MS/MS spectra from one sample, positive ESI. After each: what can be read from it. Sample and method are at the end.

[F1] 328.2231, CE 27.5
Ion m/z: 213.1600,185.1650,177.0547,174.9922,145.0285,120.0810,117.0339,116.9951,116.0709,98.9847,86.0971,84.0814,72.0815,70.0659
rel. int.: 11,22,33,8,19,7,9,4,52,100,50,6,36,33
Ion formula C16H30N3O4+; adduct and structure open.

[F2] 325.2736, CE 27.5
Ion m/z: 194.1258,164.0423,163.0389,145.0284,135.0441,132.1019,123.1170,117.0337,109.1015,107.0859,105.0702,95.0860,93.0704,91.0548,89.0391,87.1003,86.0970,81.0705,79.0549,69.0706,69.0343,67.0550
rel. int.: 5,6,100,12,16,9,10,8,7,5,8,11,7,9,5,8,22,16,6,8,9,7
By mass alone: 123.1170 C9H15+, 95.0860 C7H11+, 86.0970 C5H12N+. Formula: undetermined. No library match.

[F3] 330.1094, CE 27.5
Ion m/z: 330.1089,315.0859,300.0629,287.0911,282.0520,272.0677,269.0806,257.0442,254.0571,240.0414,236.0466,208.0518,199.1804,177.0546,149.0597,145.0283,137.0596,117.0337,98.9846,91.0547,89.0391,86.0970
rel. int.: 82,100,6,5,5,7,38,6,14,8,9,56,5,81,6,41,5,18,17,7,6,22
By mass alone: 91.0547 C7H7+, 89.0391 C7H5+, 86.0970 C5H12N+. Formula: undetermined. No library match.

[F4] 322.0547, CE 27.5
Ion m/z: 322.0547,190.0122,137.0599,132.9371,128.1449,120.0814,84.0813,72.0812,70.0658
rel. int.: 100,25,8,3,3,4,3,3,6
Neutral losses: C5H8O4 to 190.0122. By mass alone: 137.0599 C8H9O2+, 120.0814 C8H10N+, 72.0812 C4H10N+. Formula: undetermined. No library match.

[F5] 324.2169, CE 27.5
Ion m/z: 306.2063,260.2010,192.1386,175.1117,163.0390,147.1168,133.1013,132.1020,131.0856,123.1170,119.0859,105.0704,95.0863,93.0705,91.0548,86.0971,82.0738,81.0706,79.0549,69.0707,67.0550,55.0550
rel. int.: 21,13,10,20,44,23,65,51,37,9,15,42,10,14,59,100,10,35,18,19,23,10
Neutral losses: H2O to 306.2063, CH2O2 + H2O to 260.2010. [M+H]+ of C18H29NO4; probably JA-L-Ile, CCC=CCC1C(=O)CCC1CC(=O)NC(C(=O)O)C(C)CC or a near isomer.
Chance of each structure for C18H29NO4 [M+H]+: 0.87 JA-L-Ile, CCC=CCC1C(=O)CCC1CC(=O)NC(C(=O)O)C(C)CC; 0.03 CCC=CCC1C(=O)CCC1CC(=O)NC(CC(C)C)C(=O)O; 0.10 not listed

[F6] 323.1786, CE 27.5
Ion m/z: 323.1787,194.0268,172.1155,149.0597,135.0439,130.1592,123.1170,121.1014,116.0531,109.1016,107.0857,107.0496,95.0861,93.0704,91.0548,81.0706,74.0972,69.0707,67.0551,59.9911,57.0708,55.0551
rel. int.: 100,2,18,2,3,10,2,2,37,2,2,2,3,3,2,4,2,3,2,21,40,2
By mass alone: 130.1592 C8H20N+, 95.0861 C7H11+, 93.0704 C7H9+. Formula: undetermined. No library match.

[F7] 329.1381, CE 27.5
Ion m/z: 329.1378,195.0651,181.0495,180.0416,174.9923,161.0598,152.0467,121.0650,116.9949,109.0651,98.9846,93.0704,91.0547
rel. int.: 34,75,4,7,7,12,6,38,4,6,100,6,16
Ion C19H21O5+, likely [M+H]+ of C19H20O5; structure open.

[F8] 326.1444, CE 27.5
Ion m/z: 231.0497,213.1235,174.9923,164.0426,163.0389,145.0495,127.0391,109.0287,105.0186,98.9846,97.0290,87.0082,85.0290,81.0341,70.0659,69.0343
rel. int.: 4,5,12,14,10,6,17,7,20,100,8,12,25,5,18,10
Ion C12H24NO9+, likely [M+NH4]+ of C12H20O9; structure open. Some main peaks are unassigned, so the spectrum may be mixed.

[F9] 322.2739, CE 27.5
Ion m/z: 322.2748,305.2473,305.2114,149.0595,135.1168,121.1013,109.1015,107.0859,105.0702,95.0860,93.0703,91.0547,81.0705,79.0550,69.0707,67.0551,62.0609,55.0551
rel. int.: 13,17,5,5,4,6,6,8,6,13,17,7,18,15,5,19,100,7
Neutral losses: NH3 to 305.2473. A weak lead: NAE 18:3, C20H35NO2, [M+H]+.

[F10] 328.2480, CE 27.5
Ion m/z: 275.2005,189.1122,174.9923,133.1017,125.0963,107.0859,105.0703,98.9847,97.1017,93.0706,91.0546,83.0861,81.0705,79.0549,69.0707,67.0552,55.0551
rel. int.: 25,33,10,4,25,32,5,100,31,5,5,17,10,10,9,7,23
Ion formula C18H34NO4+; adduct and structure open.

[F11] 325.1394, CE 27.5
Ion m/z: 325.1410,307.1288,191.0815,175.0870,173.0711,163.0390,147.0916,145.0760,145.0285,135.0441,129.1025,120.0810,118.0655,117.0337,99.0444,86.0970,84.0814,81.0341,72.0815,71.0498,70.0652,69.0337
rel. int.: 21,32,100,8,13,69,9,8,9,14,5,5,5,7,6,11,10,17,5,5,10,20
Neutral losses: H2O to 307.1288. Likely Quinoxalinedione + 2Methyl +, Cc1cc2[nH]c(=O)c(=O)n(CC(O)C(O)C(O)CO)c2cc1C (C15H20N2O6, [M+H]+).
Chance of each structure for C15H20N2O6 [M+H]+: 0.72 Quinoxalinedione + 2Methyl +, Cc1cc2[nH]c(=O)c(=O)n(CC(O)C(O)C(O)CO)c2cc1C; 0.28 not listed

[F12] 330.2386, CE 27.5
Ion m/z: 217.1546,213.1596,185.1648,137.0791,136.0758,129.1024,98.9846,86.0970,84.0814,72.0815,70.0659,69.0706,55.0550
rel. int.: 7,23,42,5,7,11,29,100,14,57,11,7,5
Tentatively Ile-Val-Val, CCC(C)C(N)C(=O)NC(C(=O)NC(C(=O)O)C(C)C)C(C)C or a related isomer (C16H31N3O4, [M+H]+).
Chance of each structure for C16H31N3O4 [M+H]+: 0.64 Ile-Val-Val, CCC(C)C(N)C(=O)NC(C(=O)NC(C(=O)O)C(C)C)C(C)C; 0.06 Leu-Val-Val, CC(C)CC(N)C(=O)NC(C(=O)NC(C(=O)O)C(C)C)C(C)C; 0.30 not listed

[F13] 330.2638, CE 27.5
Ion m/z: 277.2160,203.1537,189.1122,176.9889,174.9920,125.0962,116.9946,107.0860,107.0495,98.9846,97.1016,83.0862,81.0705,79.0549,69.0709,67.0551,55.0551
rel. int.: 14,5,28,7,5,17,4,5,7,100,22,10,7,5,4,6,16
Ion C18H36NO4+, likely [M+NH4]+ of C18H32O4; structure open.

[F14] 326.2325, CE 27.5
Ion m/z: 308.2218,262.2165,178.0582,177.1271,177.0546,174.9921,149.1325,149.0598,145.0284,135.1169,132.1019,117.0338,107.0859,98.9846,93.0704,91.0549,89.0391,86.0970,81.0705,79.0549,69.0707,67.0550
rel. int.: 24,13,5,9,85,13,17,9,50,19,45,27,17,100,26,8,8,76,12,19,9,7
Neutral losses: H2O to 308.2218, CH2O2 + H2O to 262.2165. Ion formula probably C18H32NO4+. This spectrum alone may not be enough to confirm it.

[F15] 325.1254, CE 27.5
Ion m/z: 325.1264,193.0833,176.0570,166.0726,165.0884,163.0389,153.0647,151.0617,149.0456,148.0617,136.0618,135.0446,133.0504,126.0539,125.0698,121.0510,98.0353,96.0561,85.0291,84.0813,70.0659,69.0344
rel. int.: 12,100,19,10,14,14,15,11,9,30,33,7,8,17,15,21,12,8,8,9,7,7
Neutral losses: C5H8O4 to 193.0833. Ion C12H17N6O5+, likely [M+H]+ of C12H16N6O5; structure open.

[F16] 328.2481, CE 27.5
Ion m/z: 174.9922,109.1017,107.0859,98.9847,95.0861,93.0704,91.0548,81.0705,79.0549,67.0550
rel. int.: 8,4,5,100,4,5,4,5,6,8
Ion C18H34NO4+, likely [M+NH4]+ of C18H30O4; structure open. Some main peaks are unassigned, so the spectrum may be mixed.

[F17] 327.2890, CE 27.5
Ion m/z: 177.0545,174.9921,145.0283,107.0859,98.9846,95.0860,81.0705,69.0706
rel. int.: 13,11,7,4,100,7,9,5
Ion C20H39O3+, likely [M+H]+ of C20H38O3; structure open. Some main peaks are unassigned, so the spectrum may be mixed.

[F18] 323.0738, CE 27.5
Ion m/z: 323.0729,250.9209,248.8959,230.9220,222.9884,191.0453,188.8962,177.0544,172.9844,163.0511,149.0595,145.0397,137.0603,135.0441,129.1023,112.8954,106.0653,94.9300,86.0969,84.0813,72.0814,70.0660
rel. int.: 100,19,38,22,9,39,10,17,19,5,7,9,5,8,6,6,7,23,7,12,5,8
By mass alone: 106.0653 C7H8N+, 86.0969 C5H12N+, 84.0813 C5H10N+. Formula: undetermined. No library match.

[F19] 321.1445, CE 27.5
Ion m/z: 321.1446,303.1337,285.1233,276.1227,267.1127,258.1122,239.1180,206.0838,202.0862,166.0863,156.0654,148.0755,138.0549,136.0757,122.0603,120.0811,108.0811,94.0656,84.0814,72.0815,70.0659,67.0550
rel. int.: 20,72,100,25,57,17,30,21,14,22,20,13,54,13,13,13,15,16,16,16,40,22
Neutral losses: H2O to 303.1337, 2 H2O to 285.1233, CH3NO to 276.1227, 3 H2O to 267.1127. Tentatively Cc1ncc(CO)c(Cc2nc(C)c(O)c(CO)c2CO)c1O or a related isomer (C16H20N2O5, [M+H]+).
Chance of each structure for C16H20N2O5 [M+H]+: 0.32 Cc1ncc(CO)c(Cc2nc(C)c(O)c(CO)c2CO)c1O; 0.05 Cc1ncc(CO)c(CO)c1Oc1c(C)ncc(CO)c1CO; 0.04 Cc1ncc(Cc2nc(C)c(O)c(CO)c2CO)c(CO)c1O; 0.59 not listed

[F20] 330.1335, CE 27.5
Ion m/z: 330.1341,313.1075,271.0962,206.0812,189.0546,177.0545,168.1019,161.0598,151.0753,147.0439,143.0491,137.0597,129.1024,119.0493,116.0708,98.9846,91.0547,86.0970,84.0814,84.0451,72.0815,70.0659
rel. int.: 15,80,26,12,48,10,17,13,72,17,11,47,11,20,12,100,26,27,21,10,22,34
Neutral losses: NH3 to 313.1075. Ion formula probably C18H20NO5+.

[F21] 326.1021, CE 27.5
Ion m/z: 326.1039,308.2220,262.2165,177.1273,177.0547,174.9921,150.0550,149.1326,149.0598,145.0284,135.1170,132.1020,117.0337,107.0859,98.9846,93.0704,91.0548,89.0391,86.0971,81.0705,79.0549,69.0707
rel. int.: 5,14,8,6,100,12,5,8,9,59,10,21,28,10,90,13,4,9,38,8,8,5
Ion formula probably C18H16NO5+. Likely class: Cinnamic acids and derivatives.

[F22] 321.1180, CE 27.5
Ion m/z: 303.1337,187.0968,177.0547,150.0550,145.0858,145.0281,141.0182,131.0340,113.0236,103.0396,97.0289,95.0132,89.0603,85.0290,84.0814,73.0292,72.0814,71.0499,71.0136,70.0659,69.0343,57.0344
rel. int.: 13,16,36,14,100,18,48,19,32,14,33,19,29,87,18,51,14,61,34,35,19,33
Neutral losses: C6H8O6 to 145.0858. By mass alone: 145.0858 C7H13O3+, 141.0182 C6H5O4+, 97.0289 C5H5O2+. Formula: undetermined. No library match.

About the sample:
Source given for the study: Portulaca oleracea
Instrument: Q Exactive
Study: Reference metabolome of Portulaca oleracea, several tissues, redundant spectra removed
